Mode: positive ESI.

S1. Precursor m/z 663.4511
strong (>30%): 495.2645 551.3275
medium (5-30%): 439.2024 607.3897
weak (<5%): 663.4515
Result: Likely Tris(2,4-di-tert-butylphenyl)phosphate, CC(C)(C)c1ccc(OP(=O)(Oc2ccc(C(C)(C)C)cc2C(C)(C)C)Oc2ccc(C(C)(C)C)cc2C(C)(C)C)c(C(C)(C)C)c1 (C42H63O4P, [M+H]+). Class: Organic phosphoric acids and derivatives. Estimated probability 0.80. Observed at 5404 s.
Assigned peaks: 439.2024 C26H32O4P+; 495.2645 C30H40O4P+; 551.3275 C34H48O4P+; 607.3897 C38H56O4P+ (C4H8 lost); 663.4515 C42H64O4P+ (precursor)
Possible structures for C42H63O4P [M+H]+ (probability): Tris(2,4-di-tert-butylphenyl)phosphate, CC(C)(C)c1ccc(OP(=O)(Oc2ccc(C(C)(C)C)cc2C(C)(C)C)Oc2ccc(C(C)(C)C)cc2C(C)(C)C)c(C(C)(C)C)c1: 0.80; tris(3,5-ditert-butylphenyl) phosphate, CC(C)(C)c1cc(OP(=O)(Oc2cc(C(C)(C)C)cc(C(C)(C)C)c2)Oc2cc(C(C)(C)C)cc(C(C)(C)C)c2)cc(C(C)(C)C)c1: 0.04; other: 0.16

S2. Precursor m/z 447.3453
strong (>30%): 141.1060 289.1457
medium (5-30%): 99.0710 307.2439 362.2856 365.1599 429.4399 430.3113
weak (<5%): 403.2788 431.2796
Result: Ion formula probably C28H47O4+. This scan alone may not settle the call. Much of the strong signal is not assigned to this ion. Observed at 5269 s.

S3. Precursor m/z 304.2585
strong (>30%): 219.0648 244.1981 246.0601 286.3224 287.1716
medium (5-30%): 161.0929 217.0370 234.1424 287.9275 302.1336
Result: Composition C18H35NNaO+; not identified further. This ion alone may not settle the call. Observed at 5266 s.

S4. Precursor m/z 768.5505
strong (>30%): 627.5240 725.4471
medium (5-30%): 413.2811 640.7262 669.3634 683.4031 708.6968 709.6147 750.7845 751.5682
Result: Ion formula probably C43H79NO8P+. Class: Glycerophospholipids. Estimated probability 0.84. Observed at 5289 s.
Assigned peaks: 413.2811 C23H42O4P+

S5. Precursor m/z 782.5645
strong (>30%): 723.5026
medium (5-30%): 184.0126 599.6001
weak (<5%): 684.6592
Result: Ion formula probably C42H82NNaO8P+. Much of the strong signal is not assigned to this ion. Observed at 5287 s.

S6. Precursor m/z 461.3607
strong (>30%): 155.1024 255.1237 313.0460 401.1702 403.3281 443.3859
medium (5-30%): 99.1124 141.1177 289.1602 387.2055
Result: Ion formula probably C29H49O4+. This ion alone may not settle the call. Much of the strong signal is not assigned to this ion. Observed at 5393 s.

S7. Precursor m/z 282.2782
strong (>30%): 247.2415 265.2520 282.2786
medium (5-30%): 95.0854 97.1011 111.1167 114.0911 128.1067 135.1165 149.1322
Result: A weak lead: FA 18:1 amide, C18H35NO, [M+H]+. Estimated probability 0.53. Observed at 5401 s.
Assigned peaks: 95.0854 C7H11+; 97.1011 C7H13+; 111.1167 C8H15+; 114.0911 C6H12NO+; 128.1067 C7H14NO+; 135.1165 C10H15+; 149.1322 C11H17+; 247.2415 C18H31+ (H2O + NH3 lost); 265.2520 C18H33O+ (NH3 lost); 282.2786 C18H36NO+ (precursor)

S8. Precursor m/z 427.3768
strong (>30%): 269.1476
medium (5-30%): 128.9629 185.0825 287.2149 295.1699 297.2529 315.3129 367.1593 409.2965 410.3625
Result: Composition C26H51O4+; not identified further. This scan alone may not settle the call. Much of the strong signal is not assigned to this ion. Observed at 5346 s.

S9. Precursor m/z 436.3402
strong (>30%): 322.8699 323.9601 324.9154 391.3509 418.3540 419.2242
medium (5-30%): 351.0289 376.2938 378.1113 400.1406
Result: Ion formula probably C26H46NO4+. Much of the strong signal is not assigned to this ion. Observed at 5330 s.

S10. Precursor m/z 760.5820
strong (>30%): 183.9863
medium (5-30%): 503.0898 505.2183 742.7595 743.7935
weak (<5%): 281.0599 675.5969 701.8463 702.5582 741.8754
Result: Composition C42H83NO8P+; not identified further. This scan alone may not settle the call. Observed at 5312 s.

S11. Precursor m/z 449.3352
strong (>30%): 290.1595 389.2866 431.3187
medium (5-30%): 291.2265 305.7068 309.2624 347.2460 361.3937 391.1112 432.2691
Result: Ion formula probably C26H45N2O4+. Observed at 5404 s.

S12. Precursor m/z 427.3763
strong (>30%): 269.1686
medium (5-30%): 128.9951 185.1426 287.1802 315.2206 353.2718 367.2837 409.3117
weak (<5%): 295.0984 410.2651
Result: Composition C26H51O4+; not identified further. This scan alone may not settle the call. Much of the strong signal is not assigned to this ion. Observed at 5280 s.

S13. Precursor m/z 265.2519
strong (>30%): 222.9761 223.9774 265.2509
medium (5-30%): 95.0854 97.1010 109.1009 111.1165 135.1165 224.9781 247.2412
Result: Composition C18H33O+; not identified further. Observed at 5398 s.

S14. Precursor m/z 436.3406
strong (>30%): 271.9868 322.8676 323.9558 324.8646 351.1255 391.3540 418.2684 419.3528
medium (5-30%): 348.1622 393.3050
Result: Ion formula probably C26H46NO4+. Much of the strong signal is not assigned to this ion. Observed at 5398 s.

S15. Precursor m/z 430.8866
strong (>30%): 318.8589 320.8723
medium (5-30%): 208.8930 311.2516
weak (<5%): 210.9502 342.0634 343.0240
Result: Likely inorganic or metal-containing ion. This scan alone may not settle the call. Estimated probability 0.78. Observed at 5274 s.

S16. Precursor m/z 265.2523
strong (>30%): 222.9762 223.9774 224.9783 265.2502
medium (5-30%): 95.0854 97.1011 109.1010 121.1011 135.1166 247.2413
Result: Losses from the precursor: H2O to 247.2413. Low-mass fragments fit 135.1166 C10H15+, 121.1011 C9H13+, 109.1010 C8H13+, 97.1011 C7H13+, 95.0854 C7H11+. No formula scored well. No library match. Observed at 5296 s.

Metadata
Organism or sample type: Mus musculus
Acquired on: LTQ Orbitrap Velos
Preparation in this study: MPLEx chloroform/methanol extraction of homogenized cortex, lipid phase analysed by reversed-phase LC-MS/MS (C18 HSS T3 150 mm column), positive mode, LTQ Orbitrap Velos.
Material: brain cortex
Time: 4 days
Method: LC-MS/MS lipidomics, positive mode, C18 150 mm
Treatment: West Nile virus E218A mutant
Strain: C57BL/6J
Extract: MPLEx chloroform/methanol, lipid phase
Project: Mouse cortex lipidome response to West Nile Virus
